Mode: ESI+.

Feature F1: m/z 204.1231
60.045 10
81.070 15 C6H9+
95.085 11 C7H11+
123.080 75 C8H11O+ (loss of CH7NO3)
139.982 100
141.091 31 C8H13O2+ (loss of CH5NO2)
142.122 9
145.065 79
151.076 19 C9H11O2+ (loss of 2 H2O + NH3)
162.998 12
163.075 10
169.086 31 C9H13O3+ (loss of H2O + NH3)
183.078 10
187.096 86 C9H15O4+ (loss of NH3)
Interpretation: C9H18NO4+; most likely C9H14O4 as [M+NH4]+. No structure assigned. Observed at 145 s.

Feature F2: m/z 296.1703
59.049 8 C3H7O+
87.044 43 C4H7O2+
89.060 59 C4H9O2+
103.039 100 C4H7O3+
120.080 10
131.070 35 C6H11O3+
133.086 21 C6H13O3+
147.065 15 C6H11O4+
175.097 14
177.112 15 C8H17O4+
191.091 14 C8H15O5+
269.160 14 C11H25O7+ (loss of HCN)
279.144 28 C12H23O7+ (loss of NH3)
296.170 16 precursor
Interpretation: Tentatively 1,4,7,10,13,16-hexaoxacyclooctadecan-2-one, O=C1COCCOCCOCCOCCOCCO1 (C12H22O7, [M+NH4]+). Observed at 147 s.
Chance of each structure for C12H22O7 [M+NH4]+: 0.63 1,4,7,10,13,16-hexaoxacyclooctadecan-2-one, O=C1COCCOCCOCCOCCOCCO1; 0.37 other

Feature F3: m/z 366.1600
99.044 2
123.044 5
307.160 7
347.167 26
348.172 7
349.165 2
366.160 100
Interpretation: Ion formula probably C17H26NaO7+. What was isolated is the M+1 isotope of that ion. Observed at 147 s.

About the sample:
Source given for the study: built environment
Acquired on: Q Exactive
Run details: method: C18 positive ESI Q Exactive Plus; material: wood surface swab; surface location: counter top; extract: 50% ethanol; setting: office building
Title: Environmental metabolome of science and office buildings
Tags: built environment
